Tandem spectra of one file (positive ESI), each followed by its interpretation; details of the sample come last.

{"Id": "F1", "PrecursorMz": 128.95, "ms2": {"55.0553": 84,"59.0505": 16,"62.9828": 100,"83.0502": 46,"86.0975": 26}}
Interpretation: Formula: undetermined. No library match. RT = 2370 s

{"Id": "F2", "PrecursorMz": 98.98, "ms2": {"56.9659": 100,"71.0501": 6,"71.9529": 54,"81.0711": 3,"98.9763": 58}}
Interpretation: Likely inorganic or metal-containing ion. RT = 2372 s

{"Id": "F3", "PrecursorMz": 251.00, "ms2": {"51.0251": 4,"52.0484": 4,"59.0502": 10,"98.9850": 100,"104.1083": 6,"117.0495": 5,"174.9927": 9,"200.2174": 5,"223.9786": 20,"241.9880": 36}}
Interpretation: Likely inorganic or metal-containing ion. RT = 2372 s

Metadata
Species: Mycobacterium_sp
MS platform: Q Exactive
Preparation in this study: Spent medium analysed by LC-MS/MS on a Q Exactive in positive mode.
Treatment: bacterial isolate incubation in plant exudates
Material: spent medium
Strain: URHB0044
Method: Q Exactive, positive mode, LC-MS/MS
Title: Avena isolates exudates uptake
Repository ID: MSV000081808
